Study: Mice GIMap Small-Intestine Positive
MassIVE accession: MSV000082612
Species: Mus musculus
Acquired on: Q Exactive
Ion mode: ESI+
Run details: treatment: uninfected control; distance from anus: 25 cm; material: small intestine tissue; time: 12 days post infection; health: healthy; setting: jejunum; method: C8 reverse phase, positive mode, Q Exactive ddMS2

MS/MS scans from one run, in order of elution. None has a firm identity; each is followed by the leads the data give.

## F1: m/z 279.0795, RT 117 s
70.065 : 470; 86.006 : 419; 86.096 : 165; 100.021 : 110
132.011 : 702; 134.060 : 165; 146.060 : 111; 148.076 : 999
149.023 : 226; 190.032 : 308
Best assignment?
[M+H]+ of C13H14N2O3S, probably O=C(O)C1CSC(Cc2c[nH]c3ccc(O)cc23)N1. Likely class: Carboxylic acids and derivatives.
Peaks:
  70.065 C4H8N+
  86.006 C3H4NS+
  100.021 C4H6NS+
  132.011 C4H6NO2S+ (*C1NC(C(=O)O)CS1)
  134.060 C8H8NO+ (*c1c[nH]c2ccc(O)cc12)
  146.060 C9H8NO+ (*Cc1c[nH]c2ccc(O)cc12)
  148.076 C9H10NO+ (*Cc1c[nH]c2ccc(O)cc12)
  149.023 C8H5O3+
  190.032 C10H8NOS+
Candidates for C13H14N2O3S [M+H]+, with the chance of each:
  O=C(O)C1CSC(Cc2c[nH]c3ccc(O)cc23)N1 (71%)
  something else (29%)

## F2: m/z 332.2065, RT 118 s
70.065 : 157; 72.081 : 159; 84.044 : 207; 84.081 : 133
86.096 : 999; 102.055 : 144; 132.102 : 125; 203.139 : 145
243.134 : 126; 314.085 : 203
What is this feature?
Tentative composition C16H30NO6+. A better scan would help confirm this.
Peaks:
  70.065 C4H8N+
  72.081 C4H10N+
  84.044 C4H6NO+
  84.081 C5H10N+
  86.096 C5H12N+
  102.055 C4H8NO2+
  132.102 C6H14NO2+

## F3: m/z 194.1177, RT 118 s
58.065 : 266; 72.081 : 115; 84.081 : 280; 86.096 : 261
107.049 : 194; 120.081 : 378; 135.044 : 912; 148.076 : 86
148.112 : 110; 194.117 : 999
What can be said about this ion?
Ion C11H16NO2+, likely [M+H]+ of C11H15NO2; structure open.
Peaks:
  58.065 C3H8N+
  72.081 C4H10N+
  84.081 C5H10N+
  86.096 C5H12N+
  107.049 C7H7O+
  120.081 C8H10N+
  135.044 C8H7O2+
  148.076 C9H10NO+
  148.112 C10H14N+
  194.117 precursor

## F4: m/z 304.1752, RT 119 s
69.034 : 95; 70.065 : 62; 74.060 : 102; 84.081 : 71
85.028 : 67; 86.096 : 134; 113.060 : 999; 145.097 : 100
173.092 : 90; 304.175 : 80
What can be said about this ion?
Tentatively C=C(C)C(=O)OCCOCCOCCOC(=O)C(=C)C (C14H22O6, [M+NH4]+).
Peaks:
  69.034 C4H5O+
  85.028 C4H5O2+
  113.060 C6H9O2+
  304.175 precursor
Candidates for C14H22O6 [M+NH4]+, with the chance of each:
  C=C(C)C(=O)OCCOCCOCCOC(=O)C(=C)C (70%)
  something else (30%)

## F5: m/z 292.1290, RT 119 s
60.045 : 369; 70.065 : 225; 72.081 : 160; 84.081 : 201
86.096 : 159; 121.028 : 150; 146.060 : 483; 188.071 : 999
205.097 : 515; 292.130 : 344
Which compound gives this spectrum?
Likely NC(CO)C(=O)NC(Cc1c[nH]c2ccccc12)C(=O)O or a close isomer (C14H17N3O4, [M+H]+). Likely class: Carboxylic acids and derivatives.
Peaks:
  60.045 C2H6NO+
  70.065 C4H8N+
  72.081 C4H10N+
  84.081 C5H10N+
  86.096 C5H12N+
  121.028 C7H5O2+
  146.060 C9H8NO+
  188.071 C11H10NO2+
  205.097 C11H13N2O2+
  292.130 precursor
Candidates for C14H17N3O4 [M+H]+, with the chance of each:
  NC(CO)C(=O)NC(Cc1c[nH]c2ccccc12)C(=O)O (72%)
  something else (28%)

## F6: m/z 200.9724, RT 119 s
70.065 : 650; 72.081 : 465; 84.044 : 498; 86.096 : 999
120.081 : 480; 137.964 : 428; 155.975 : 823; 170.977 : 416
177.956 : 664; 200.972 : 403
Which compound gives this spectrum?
Reads as inorganic or metal-containing ion. A better scan would help confirm this.

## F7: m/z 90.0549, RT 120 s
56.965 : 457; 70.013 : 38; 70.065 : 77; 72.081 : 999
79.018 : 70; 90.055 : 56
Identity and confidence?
Ion formula C3H8NO2+; adduct and structure open. Some main peaks are unassigned, so the spectrum may be mixed.

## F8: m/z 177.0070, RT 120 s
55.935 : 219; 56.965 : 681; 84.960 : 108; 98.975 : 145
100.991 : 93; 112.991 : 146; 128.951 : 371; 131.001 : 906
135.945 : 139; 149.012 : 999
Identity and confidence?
Reads as inorganic or metal-containing ion.

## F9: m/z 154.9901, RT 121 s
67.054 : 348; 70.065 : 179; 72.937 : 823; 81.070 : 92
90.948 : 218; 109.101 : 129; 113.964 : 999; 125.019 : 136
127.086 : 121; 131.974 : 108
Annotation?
Likely iron adduct ion: FeC4H7N2O+.

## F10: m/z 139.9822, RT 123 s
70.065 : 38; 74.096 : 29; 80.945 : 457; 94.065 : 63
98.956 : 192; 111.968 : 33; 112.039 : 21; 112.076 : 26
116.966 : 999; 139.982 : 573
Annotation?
Reads as inorganic or metal-containing ion.

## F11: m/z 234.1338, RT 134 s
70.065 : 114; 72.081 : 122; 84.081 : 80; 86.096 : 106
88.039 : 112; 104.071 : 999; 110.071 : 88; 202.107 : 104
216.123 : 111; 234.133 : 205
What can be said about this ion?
Tentatively Methyl pantothenate, COC(=O)CCNC(=O)C(O)C(C)(C)CO (C10H19NO5, [M+H]+). Likely class: Carboxylic acids and derivatives.
Peaks:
  70.065 C4H8N+
  72.081 C4H10N+
  84.081 C5H10N+
  86.096 C5H12N+
  88.039 C3H6NO2+
  104.071 C4H10NO2+
  202.107 C9H16NO4+
  216.123 C10H18NO4+
  234.133 precursor
Candidates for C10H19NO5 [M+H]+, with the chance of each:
  Methyl pantothenate, COC(=O)CCNC(=O)C(O)C(C)(C)CO (62%)
  something else (38%)

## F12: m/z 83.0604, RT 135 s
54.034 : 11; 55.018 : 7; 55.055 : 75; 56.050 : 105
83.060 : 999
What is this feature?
Ion C4H7N2+, likely [M+H]+ of C4H6N2; structure open. A better scan would help confirm this.
Peaks:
  54.034 C3H4N+
  56.050 C3H6N+
  83.060 precursor
Candidates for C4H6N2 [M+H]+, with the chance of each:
  Fomepizole, Cc1cn[nH]c1 (29%)
  4-methylimidazole, Cc1cnc[nH]1 (4%)
  something else (67%)

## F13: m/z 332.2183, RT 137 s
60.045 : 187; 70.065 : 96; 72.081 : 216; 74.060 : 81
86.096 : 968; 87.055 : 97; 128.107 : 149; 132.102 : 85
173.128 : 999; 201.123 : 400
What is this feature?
Ion C15H30N3O5+, likely [M+H]+ of C15H29N3O5; structure open.
Peaks:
  60.045 C2H6NO+
  70.065 C4H8N+
  72.081 C4H10N+
  74.060 C3H8NO+
  86.096 C5H12N+
  87.055 C3H7N2O+
  128.107 C7H14NO+
  132.102 C6H14NO2+
  173.128 C8H17N2O2+
  201.123 C9H17N2O3+
Candidates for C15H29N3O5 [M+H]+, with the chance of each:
  Thr-Val-Leu, CC(C)CC(NC(=O)C(NC(=O)C(N)C(C)O)C(C)C)C(=O)O (20%)
  Thr-Val-Ile, CCC(C)C(NC(=O)C(NC(=O)C(N)C(C)O)C(C)C)C(=O)O (14%)
  something else (66%)

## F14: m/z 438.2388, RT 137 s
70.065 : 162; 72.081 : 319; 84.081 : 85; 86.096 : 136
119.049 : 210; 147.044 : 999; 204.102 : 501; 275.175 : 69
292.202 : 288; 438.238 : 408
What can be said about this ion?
Tentatively Dicoumaroyl Spermidine, O=C(C=Cc1ccc(O)cc1)NCCCCNCCCNC(=O)C=Cc1ccc(O)cc1 (C25H31N3O4, [M+H]+).
Peaks:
  70.065 C4H8N+
  72.081 C4H10N+
  84.081 C5H10N+
  86.096 C5H12N+
  119.049 C8H7O+
  147.044 C9H7O2+
  204.102 C12H14NO2+
  275.175 C16H23N2O2+
  292.202 C16H26N3O2+
  438.238 precursor
Candidates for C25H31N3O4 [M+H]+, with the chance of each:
  Dicoumaroyl Spermidine, O=C(C=Cc1ccc(O)cc1)NCCCCNCCCNC(=O)C=Cc1ccc(O)cc1 (52%)
  O=C1CC(c2ccc(O)cc2)NCCCN(C(=O)C=Cc2ccc(O)cc2)CCCCN1 (9%)
  O=C1CC(c2ccc(O)cc2)NCCCCN(C(=O)C=Cc2ccc(O)cc2)CCCN1 (in silico) (3%)
  something else (36%)

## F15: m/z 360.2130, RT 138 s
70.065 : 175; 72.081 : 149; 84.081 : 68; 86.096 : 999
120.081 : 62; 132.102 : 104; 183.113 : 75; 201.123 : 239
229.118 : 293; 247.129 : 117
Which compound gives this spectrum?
[M+H]+ of C16H29N3O6; a weak lead is Leu-Asp-Ile, CCC(C)C(NC(=O)C(CC(=O)O)NC(=O)C(N)CC(C)C)C(=O)O or something close to it.
Peaks:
  70.065 C4H8N+
  72.081 C4H10N+
  84.081 C5H10N+
  86.096 C5H12N+
  120.081 C8H10N+
  132.102 C6H14NO2+
  183.113 C9H15N2O2+
  201.123 C9H17N2O3+
  229.118 C10H17N2O4+
  247.129 C10H19N2O5+
Candidates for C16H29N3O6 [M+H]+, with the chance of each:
  Ile-Asp-Ile, CCC(C)C(N)C(=O)NC(CC(=O)O)C(=O)NC(C(=O)O)C(C)CC (13%)
  Leu-Asp-Ile, CCC(C)C(NC(=O)C(CC(=O)O)NC(=O)C(N)CC(C)C)C(=O)O (8%)
  Ile-Asp-Leu, CCC(C)C(N)C(=O)NC(CC(=O)O)C(=O)NC(CC(C)C)C(=O)O (6%)
  Leu-Asp-Leu, CC(C)CC(N)C(=O)NC(CC(=O)O)C(=O)NC(CC(C)C)C(=O)O (6%)
  something else (67%)
